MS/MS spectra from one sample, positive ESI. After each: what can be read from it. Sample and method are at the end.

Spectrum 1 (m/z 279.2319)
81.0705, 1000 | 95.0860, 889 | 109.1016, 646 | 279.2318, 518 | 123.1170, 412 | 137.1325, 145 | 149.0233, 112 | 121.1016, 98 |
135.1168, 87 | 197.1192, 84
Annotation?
Likely the lipid FA 18:3 (C18H30O2, [M+H]+). (p = 0.83). Retention time: 429 s.
Assigned peaks: 81.0705: C6H9+; 95.0860: C7H11+; 109.1016: C8H13+; 123.1170: C9H15+; 135.1168: C10H15+; 137.1325: C10H17+; 279.2318: C18H31O2+ (precursor)

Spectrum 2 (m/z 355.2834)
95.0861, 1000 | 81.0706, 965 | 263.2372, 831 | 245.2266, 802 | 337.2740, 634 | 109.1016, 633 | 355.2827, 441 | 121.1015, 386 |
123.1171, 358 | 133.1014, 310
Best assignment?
Ion C21H39O4+, likely [M+H]+ of C21H38O4; structure open. (p = 0.95). Retention time: 417 s.
Assigned peaks: 81.0706: C6H9+; 95.0861: C7H11+; 109.1016: C8H13+; 123.1171: C9H15+; 133.1014: C10H13+; 245.2266: C18H29+; 263.2372: C18H31O+; 337.2740: C21H37O3+; 355.2827: C21H39O4+ (precursor)

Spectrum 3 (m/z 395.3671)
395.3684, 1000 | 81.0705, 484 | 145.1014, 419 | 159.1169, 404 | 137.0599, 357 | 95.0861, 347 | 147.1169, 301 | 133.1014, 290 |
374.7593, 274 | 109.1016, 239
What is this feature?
Ion formula probably C29H47+. (p = 0.63). Retention time: 427 s.
Assigned peaks: 81.0705: C6H9+; 95.0861: C7H11+; 109.1016: C8H13+; 133.1014: C10H13+; 145.1014: C11H13+; 147.1169: C11H15+; 159.1169: C12H15+; 395.3684: C29H47+ (precursor)

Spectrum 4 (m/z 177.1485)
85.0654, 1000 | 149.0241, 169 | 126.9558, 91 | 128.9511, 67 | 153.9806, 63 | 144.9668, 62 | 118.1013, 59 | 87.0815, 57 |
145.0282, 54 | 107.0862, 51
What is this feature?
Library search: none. Ranked ion formulas (unconfirmed): C9H21O3+ 0.35. Retention time: 418 s.

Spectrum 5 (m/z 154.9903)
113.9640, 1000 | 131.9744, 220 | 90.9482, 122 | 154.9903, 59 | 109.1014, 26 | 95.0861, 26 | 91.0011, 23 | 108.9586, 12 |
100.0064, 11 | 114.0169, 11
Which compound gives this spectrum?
Likely inorganic or metal-containing ion. (p = 0.80). Retention time: 407 s.

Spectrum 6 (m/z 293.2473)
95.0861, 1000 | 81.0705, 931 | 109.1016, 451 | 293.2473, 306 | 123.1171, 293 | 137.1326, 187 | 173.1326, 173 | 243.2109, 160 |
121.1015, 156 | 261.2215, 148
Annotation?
Tentatively the lipid FA 18:3 methyl ester (C19H32O2, [M+H]+). (p = 0.54). Retention time: 421 s.
Assigned peaks: 81.0705: C6H9+; 95.0861: C7H11+; 109.1016: C8H13+; 123.1171: C9H15+; 137.1326: C10H17+; 243.2109: C18H27+; 261.2215: C18H29O+; 293.2473: C19H33O2+ (precursor)

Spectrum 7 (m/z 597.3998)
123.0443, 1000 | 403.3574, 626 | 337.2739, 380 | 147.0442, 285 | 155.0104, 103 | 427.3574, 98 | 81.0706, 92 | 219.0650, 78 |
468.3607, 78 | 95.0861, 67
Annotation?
Ion formula probably C33H57O9+. (p = 0.69). Retention time: 417 s.
Assigned peaks: 81.0706: C6H9+; 95.0861: C7H11+; 123.0443: C7H7O2+; 147.0442: C9H7O2+; 219.0650: C12H11O4+; 337.2739: C21H37O3+; 403.3574: C27H47O2+; 427.3574: C29H47O2+

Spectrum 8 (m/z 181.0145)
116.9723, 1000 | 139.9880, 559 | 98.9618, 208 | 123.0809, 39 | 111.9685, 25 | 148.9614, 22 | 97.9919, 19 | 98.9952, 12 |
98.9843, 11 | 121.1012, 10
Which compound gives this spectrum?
Likely inorganic or metal-containing ion. (p = 0.80). Retention time: 414 s.

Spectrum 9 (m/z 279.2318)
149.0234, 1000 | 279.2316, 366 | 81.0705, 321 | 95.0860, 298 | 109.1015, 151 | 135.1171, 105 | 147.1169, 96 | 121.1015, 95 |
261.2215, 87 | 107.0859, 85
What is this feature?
The ion is C18H31O2+. Retention time: 400 s.

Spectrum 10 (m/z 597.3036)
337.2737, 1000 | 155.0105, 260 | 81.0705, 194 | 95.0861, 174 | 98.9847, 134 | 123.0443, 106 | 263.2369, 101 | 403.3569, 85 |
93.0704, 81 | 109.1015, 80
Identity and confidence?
Tentatively the lipid LPI 18:2 (C27H49O12P, [M+H]+). (p = 0.64). Retention time: 414 s.
Assigned peaks: 81.0705: C6H9+; 93.0704: C7H9+; 95.0861: C7H11+; 98.9847: H4O4P+; 109.1015: C8H13+; 123.0443: C7H7O2+; 155.0105: C3H8O5P+; 263.2369: C18H31O+; 337.2737: C21H37O3+

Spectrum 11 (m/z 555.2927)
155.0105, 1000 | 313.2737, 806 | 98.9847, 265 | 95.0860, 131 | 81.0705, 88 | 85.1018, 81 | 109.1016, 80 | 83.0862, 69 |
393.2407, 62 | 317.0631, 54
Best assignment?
Likely the lipid LPI 16:0 (C25H49O12P, [M+H-H2O]+). (p = 0.83). Retention time: 430 s.
Assigned peaks: 81.0705: C6H9+; 83.0862: C6H11+; 85.1018: C6H13+; 95.0860: C7H11+; 98.9847: H4O4P+; 109.1016: C8H13+; 155.0105: C3H8O5P+; 313.2737: C19H37O3+; 317.0631: C9H18O10P+; 393.2407: C19H38O6P+

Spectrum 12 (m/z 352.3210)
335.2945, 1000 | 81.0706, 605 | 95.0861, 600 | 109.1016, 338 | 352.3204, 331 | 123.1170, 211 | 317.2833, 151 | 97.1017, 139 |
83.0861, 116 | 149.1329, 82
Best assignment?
Tentatively the lipid FA 22:3 (C22H38O2, [M+NH4]+). (p = 0.55). Retention time: 427 s.
Assigned peaks: 81.0706: C6H9+; 83.0861: C6H11+; 95.0861: C7H11+; 97.1017: C7H13+; 109.1016: C8H13+; 123.1170: C9H15+; 149.1329: C11H17+; 335.2945: C22H39O2+; 352.3204: C22H42NO2+ (precursor)

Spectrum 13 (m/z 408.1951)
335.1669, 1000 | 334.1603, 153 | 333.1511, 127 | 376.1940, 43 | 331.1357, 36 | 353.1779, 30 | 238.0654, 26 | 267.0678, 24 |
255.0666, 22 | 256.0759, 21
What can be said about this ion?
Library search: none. Ranked ion formulas (unconfirmed): C28H26NO2+ 0.63; C20H30N3O4S+ 0.16. Top candidate: [M+H]+ of C28H25NO2. Retention time: 419 s.

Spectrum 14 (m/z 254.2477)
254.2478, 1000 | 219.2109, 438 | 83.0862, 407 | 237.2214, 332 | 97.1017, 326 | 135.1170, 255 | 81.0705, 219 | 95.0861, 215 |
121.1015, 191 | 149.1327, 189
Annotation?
Ion C16H32NO+, likely [M+H]+ of C16H31NO; structure open. Likely class: Fatty Acyls. (p = 0.74). Retention time: 403 s.
Assigned peaks: 81.0705: C6H9+; 83.0862: C6H11+; 95.0861: C7H11+; 97.1017: C7H13+; 135.1170: C10H15+; 219.2109: C16H27+; 237.2214: C16H29O+; 254.2478: C16H32NO+ (precursor)

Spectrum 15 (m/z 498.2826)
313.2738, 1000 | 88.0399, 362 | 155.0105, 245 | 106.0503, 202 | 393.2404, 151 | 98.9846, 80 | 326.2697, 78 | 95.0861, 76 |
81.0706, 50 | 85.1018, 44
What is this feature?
Tentatively the lipid LPS 16:0 (C22H44NO9P, [M+H]+). (p = 0.55). Retention time: 402 s.
Assigned peaks: 81.0706: C6H9+; 85.1018: C6H13+; 88.0399: C3H6NO2+; 95.0861: C7H11+; 98.9846: H4O4P+; 106.0503: C3H8NO3+; 155.0105: C3H8O5P+; 313.2738: C19H37O3+; 326.2697: C19H36NO3+; 393.2404: C19H38O6P+

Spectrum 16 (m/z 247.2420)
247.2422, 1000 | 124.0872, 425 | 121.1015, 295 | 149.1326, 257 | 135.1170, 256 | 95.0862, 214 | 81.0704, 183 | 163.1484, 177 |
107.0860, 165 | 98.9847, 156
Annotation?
The ion is C18H31+. (p = 1.00). Retention time: 403 s.
Assigned peaks: 81.0704: C6H9+; 95.0862: C7H11+; 107.0860: C8H11+; 135.1170: C10H15+; 149.1326: C11H17+; 163.1484: C12H19+; 247.2422: C18H31+ (precursor)

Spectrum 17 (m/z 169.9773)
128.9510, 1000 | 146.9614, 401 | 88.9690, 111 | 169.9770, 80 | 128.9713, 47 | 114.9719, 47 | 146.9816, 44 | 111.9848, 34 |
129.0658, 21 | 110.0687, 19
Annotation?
Likely inorganic or metal-containing ion. (p = 0.80). Retention time: 414 s.

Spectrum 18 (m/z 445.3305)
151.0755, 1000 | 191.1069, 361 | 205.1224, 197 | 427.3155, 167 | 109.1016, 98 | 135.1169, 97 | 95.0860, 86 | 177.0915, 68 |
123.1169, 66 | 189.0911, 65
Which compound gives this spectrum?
Ion C28H45O4+, likely [M+H]+ of C28H44O4; structure open. Likely class: Prenol lipids. (p = 0.89). Retention time: 401 s.
Assigned peaks: 95.0860: C7H11+; 109.1016: C8H13+; 123.1169: C9H15+; 135.1169: C10H15+; 151.0755: C9H11O2+; 177.0915: C11H13O2+; 189.0911: C12H13O2+; 191.1069: C12H15O2+; 205.1224: C13H17O2+

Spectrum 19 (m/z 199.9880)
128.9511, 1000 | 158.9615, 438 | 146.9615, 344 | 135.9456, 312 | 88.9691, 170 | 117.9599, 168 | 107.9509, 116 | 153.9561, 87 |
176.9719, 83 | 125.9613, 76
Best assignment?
Likely inorganic or metal-containing ion. (p = 0.80). Retention time: 386 s.

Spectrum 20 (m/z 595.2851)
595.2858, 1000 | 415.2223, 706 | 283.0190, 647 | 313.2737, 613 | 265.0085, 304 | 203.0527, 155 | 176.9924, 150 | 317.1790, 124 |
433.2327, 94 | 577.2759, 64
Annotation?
Likely the lipid LPI 16:0 (C25H49O12P, [M+Na]+). (p = 0.83). Retention time: 431 s.
Assigned peaks: 176.9924: C3H7NaO5P+; 203.0527: C6H12NaO6+; 265.0085: C6H11NaO8P+; 283.0190: C6H13NaO9P+; 313.2737: C19H37O3+; 415.2223: C19H37NaO6P+; 433.2327: C19H39NaO7P+; 577.2759: C25H47NaO11P+; 595.2858: C25H49NaO12P+ (precursor)

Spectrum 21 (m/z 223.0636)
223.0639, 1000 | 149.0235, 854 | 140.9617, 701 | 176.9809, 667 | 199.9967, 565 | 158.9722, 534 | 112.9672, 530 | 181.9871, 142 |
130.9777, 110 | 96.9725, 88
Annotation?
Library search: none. No formula scored well. Retention time: 397 s.

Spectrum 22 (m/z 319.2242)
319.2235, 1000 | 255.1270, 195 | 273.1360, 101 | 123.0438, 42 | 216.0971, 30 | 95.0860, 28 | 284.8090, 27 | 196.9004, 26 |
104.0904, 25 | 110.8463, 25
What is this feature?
The ion is C18H32NaO3+. This ion alone may not settle the call. Retention time: 402 s.

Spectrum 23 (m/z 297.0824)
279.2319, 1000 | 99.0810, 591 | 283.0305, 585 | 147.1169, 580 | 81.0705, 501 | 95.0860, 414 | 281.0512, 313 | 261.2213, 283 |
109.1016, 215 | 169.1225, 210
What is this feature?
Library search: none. No formula scored well. Low-mass fragments fit 95.0860 C7H11+, 81.0705 C6H9+. Retention time: 397 s.

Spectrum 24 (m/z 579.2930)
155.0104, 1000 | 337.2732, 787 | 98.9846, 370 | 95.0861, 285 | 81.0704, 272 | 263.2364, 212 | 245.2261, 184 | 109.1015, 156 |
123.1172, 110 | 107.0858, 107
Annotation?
Ion formula probably C27H48O11P+. Likely class: Glycerophospholipids. (p = 0.81). Retention time: 413 s.
Assigned peaks: 81.0704: C6H9+; 95.0861: C7H11+; 98.9846: H4O4P+; 107.0858: C8H11+; 109.1015: C8H13+; 123.1172: C9H15+; 155.0104: C3H8O5P+; 245.2261: C18H29+

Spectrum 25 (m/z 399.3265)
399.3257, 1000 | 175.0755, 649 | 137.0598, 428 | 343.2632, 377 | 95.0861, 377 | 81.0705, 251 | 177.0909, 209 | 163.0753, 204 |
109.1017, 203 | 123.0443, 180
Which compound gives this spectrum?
The ion is C27H43O2+. Likely class: Prenol lipids. A better scan would help confirm this. (p = 0.94). Retention time: 415 s.
Assigned peaks: 81.0705: C6H9+; 95.0861: C7H11+; 109.1017: C8H13+; 123.0443: C7H7O2+; 137.0598: C8H9O2+; 163.0753: C10H11O2+; 175.0755: C11H11O2+; 177.0909: C11H13O2+; 343.2632: C23H35O2+; 399.3257: C27H43O2+ (precursor)
Possible structures for C27H42O2 [M+H]+ (probability): CC(C)=CCCC(C)=CCCC(C)CCCC1(C)CCc2cc(O)cc(C)c2O1 30%; none of these 70%

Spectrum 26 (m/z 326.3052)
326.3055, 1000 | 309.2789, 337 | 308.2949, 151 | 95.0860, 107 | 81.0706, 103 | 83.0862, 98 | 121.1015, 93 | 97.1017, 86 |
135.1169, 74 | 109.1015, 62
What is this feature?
Tentatively the lipid NAE 18:1 (C20H39NO2, [M+H]+). (p = 0.53). Retention time: 422 s.
Assigned peaks: 81.0706: C6H9+; 83.0862: C6H11+; 95.0860: C7H11+; 97.1017: C7H13+; 109.1015: C8H13+; 135.1169: C10H15+; 308.2949: C20H38NO+; 309.2789: C20H37O2+; 326.3055: C20H40NO2+ (precursor)

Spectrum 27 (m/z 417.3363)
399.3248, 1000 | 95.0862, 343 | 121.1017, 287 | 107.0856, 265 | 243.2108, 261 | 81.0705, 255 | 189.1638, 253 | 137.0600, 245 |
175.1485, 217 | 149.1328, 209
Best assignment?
The ion is C27H45O3+. Likely class: Steroids and steroid derivatives. (p = 1.00). Retention time: 390 s.
Assigned peaks: 81.0705: C6H9+; 95.0862: C7H11+; 107.0856: C8H11+; 137.0600: C8H9O2+; 149.1328: C11H17+; 175.1485: C13H19+; 189.1638: C14H21+; 243.2108: C18H27+
Possible structures for C27H46O4 [M+H-H2O]+ (probability): 3beta,7beta-Dihydroxy-5beta-cholestan-26-oic acid, CC(CCCC(C)C1CCC2C3C(O)CC4CC(O)CCC4(C)C3CCC12C)C(=O)O 10%; Bile acid, CCC1C(O)C2C3CCC(C(C)CC(C)C(=O)O)C3(C)CCC2C2(C)CCC(O)CC12 3%; none of these 87%

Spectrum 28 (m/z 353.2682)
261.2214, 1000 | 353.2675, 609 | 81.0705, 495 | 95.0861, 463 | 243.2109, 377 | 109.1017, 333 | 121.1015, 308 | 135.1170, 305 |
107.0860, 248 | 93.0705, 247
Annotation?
Tentatively the lipid MG 18:3 (C21H36O4, [M+H]+). (p = 0.57). Retention time: 399 s.
Assigned peaks: 81.0705: C6H9+; 93.0705: C7H9+; 95.0861: C7H11+; 107.0860: C8H11+; 109.1017: C8H13+; 135.1170: C10H15+; 243.2109: C18H27+; 261.2214: C18H29O+; 353.2675: C21H37O4+ (precursor)

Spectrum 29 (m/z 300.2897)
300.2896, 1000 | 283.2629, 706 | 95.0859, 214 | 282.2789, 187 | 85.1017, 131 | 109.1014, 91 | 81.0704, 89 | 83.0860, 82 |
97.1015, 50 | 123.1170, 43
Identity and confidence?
Likely Palmitoylethanolamide, CCCCCCCCCCCCCCCC(=O)NCCO or a close isomer (C18H37NO2, [M+H]+). Likely class: Organonitrogen compounds. (p = 0.76). Retention time: 411 s.
Assigned peaks: 81.0704: C6H9+; 83.0860: C6H11+; 85.1017: C6H13+; 95.0859: C7H11+; 97.1015: C7H13+; 109.1014: C8H13+; 123.1170: C9H15+; 282.2789: C18H36NO+; 283.2629: C18H35O2+; 300.2896: C18H38NO2+ (precursor)
Possible structures for C18H37NO2 [M+H]+ (probability): Palmitoylethanolamide, CCCCCCCCCCCCCCCC(=O)NCCO 76%; 2-aminoethyl hexadecanoate, CCCCCCCCCCCCCCCC(=O)OCCN 4%; none of these 20%

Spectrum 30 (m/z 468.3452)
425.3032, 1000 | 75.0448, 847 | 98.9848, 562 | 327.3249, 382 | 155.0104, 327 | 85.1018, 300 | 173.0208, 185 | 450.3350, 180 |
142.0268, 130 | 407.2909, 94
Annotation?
Tentatively the lipid LPE O-18:0 (C23H50NO6P, [M+H]+). (p = 0.68). Retention time: 393 s.
Assigned peaks: 75.0448: C3H7O2+; 85.1018: C6H13+; 98.9848: H4O4P+; 142.0268: C2H9NO4P+; 155.0104: C3H8O5P+; 173.0208: C3H10O6P+; 425.3032: C21H46O6P+; 450.3350: C23H49NO5P+

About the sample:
Organism or sample type: Mus musculus
Mass spectrometer: Q Exactive
Study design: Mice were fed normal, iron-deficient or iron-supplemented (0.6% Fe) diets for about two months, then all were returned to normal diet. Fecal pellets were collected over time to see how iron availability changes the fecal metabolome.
Health: healthy
Method: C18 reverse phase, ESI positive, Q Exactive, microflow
Treatment: normal diet (control)
Time: day 0
Diet phase: returned to normal diet
Extract: methanol-water (4:1)
Material: feces
Study: 09182020 Mouse diet study microflow
